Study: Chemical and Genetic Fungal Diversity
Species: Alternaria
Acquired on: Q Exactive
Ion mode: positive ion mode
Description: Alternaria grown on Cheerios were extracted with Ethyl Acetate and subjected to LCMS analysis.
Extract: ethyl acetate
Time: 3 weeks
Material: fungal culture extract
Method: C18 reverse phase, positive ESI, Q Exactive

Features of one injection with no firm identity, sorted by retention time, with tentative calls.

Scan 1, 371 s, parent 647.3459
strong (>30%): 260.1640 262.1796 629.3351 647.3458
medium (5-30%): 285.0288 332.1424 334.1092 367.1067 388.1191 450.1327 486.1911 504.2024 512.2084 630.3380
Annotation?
Mass differences fit H2O to 629.3351. No formula scored well. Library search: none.

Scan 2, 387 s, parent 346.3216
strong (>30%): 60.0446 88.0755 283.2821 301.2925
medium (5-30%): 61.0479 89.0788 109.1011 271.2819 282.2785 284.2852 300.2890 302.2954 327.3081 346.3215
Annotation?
Small ions: 109.1011 C8H13+, 88.0755 C4H10NO+, 60.0446 C2H6NO+. No formula scored well. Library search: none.

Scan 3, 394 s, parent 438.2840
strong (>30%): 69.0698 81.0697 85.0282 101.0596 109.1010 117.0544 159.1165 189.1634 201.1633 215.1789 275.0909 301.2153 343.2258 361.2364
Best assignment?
Best ion formula, uncertain: C24H40NO6+.
Peaks:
  69.0698: C5H9+
  81.0697: C6H9+
  85.0282: C4H5O2+
  101.0596: C5H9O2+
  109.1010: C8H13+
  117.0544: C5H9O3+
  159.1165: C12H15+
  189.1634: C14H21+
  201.1633: C15H21+
  215.1789: C16H23+
  301.2153: C20H29O2+
  343.2258: C22H31O3+ (C2H9NO3 lost)
  361.2364: C22H33O4+ (C2H7NO2 lost)

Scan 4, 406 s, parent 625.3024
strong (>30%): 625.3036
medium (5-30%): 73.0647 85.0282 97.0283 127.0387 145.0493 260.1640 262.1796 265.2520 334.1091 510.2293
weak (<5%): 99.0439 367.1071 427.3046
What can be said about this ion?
Small ions: 145.0493 C6H9O4+, 127.0387 C6H7O3+, 99.0439 C5H7O2+, 97.0283 C5H5O2+, 85.0282 C4H5O2+, 73.0647 C4H9O+. No formula scored well. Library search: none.

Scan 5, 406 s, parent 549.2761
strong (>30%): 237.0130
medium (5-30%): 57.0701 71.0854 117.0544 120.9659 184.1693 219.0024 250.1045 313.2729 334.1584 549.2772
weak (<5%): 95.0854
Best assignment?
Small ions: 117.0544 C5H9O3+, 71.0854 C5H11+, 57.0701 C4H9+. No formula scored well. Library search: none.

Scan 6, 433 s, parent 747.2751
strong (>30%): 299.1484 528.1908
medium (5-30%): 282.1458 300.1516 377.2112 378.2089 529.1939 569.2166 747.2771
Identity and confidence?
No formula scored well. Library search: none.

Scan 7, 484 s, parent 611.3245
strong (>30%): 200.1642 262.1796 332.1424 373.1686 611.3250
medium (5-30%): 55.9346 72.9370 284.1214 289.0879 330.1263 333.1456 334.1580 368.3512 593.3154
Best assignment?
Mass differences fit H2O to 593.3154. Formula candidates: C33H47N4O5S+ (88% of fragment height). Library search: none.

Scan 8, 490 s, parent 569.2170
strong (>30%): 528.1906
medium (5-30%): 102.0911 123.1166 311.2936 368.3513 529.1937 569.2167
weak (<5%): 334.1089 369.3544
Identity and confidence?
Best ion formula, uncertain: C31H27FN8NaO+. This ion alone may not settle the call.
Peaks:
  102.0911: C5H12NO+
  123.1166: C9H15+
  528.1906: C29H24FN7NaO+ (C2H3N lost)
  569.2167: C31H27FN8NaO+ precursor

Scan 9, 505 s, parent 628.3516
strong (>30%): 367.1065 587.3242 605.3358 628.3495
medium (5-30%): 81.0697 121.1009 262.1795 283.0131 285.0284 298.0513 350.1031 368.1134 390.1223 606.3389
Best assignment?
Small ions: 81.0697 C6H9+. No formula scored well. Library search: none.

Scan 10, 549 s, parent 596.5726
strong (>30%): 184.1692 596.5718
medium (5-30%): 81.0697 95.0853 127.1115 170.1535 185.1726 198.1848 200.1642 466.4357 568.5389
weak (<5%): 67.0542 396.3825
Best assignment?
Small ions: 170.1535 C10H20NO+, 127.1115 C8H15O+, 95.0853 C7H11+, 81.0697 C6H9+. Formula candidates: C36H74N3O3+ (90% of fragment height). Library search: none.

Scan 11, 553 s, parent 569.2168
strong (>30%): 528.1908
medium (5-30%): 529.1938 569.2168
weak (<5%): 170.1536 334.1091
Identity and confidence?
Formula candidates: C35H29N4O4+ (84% of fragment height). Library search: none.

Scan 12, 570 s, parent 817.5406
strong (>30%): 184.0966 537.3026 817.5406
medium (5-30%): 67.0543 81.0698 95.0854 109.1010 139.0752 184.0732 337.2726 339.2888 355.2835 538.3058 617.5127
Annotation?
Small ions: 139.0752 C8H11O2+, 109.1010 C8H13+, 95.0854 C7H11+, 81.0698 C6H9+, 67.0543 C5H7+. No formula scored well. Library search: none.

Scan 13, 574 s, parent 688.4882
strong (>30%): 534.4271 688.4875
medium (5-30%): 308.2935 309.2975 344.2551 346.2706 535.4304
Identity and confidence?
Formula candidates: C37H71NO8P+ (90% of fragment height); C39H66N3O7+ (90% of fragment height). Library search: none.

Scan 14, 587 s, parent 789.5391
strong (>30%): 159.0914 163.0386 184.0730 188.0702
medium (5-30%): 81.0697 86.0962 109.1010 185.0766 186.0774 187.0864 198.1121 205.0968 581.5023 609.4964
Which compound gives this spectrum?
Small ions: 159.0914 C10H11N2+, 109.1010 C8H13+, 86.0962 C5H12N+, 81.0697 C6H9+. Often a marker: 159.0914 (tryptophan immonium); isomers are possible. No formula scored well. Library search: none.

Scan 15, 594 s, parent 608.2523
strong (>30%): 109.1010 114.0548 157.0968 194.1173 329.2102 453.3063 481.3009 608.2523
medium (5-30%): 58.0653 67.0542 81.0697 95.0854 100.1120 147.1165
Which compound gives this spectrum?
Small ions: 157.0968 C7H13N2O2+, 147.1165 C11H15+, 114.0548 C5H8NO2+, 109.1010 C8H13+, 100.1120 C6H14N+, 95.0854 C7H11+, 81.0697 C6H9+, 67.0542 C5H7+, 58.0653 C3H8N+. No formula scored well. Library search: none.
